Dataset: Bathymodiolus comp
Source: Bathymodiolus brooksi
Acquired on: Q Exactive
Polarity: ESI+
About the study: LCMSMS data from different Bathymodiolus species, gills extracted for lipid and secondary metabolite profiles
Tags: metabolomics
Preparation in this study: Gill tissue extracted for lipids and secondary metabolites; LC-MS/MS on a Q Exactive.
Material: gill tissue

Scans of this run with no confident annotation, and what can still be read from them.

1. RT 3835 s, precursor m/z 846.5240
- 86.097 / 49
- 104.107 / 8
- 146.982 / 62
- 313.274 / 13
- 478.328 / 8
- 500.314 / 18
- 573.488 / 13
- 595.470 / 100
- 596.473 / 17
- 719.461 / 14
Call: Small ions: 104.107 C5H14NO+, 86.097 C5H12N+.

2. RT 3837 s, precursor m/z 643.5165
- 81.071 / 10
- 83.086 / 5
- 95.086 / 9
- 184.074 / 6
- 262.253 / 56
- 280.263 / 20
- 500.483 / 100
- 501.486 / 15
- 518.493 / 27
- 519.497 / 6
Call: [M+H]+ of C36H71N2O5P; a weak lead is CCCCCCCCCC=CCCC=CC(O)C(COP(=O)(O)CCN)NC(=O)CCCCCCCCCCCCCCC or something close to it. Class: Sphingolipids. Confidence 0.52.
Candidates for C36H71N2O5P [M+H]+, with the chance of each: CCCCCCCCCC=CCCC=CC(O)C(COP(=O)(O)CCN)NC(=O)CCCCCCCCCCCCCCC (0.28); other (0.72)
Annotated peaks: m/z 518.493 C34H64NO2+ loss of C2H8NO3P; m/z 500.483 C34H62NO+ loss of C2H10NO4P; m/z 262.253 C18H32N+; m/z 184.074 C5H15NO4P+; m/z 95.086 C7H11+; m/z 83.086 C6H11+; m/z 81.071 C6H9+

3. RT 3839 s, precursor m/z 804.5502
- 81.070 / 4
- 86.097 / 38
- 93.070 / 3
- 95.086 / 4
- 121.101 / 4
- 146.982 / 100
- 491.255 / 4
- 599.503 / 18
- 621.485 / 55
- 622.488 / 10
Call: A weak lead: PC 36:4, C44H80NO8P, [M+Na]+. Confidence 0.59.
Annotated peaks: m/z 491.255 C25H41NaO6P+; m/z 146.982 C2H5NaO4P+; m/z 95.086 C7H11+; m/z 86.097 C5H12N+
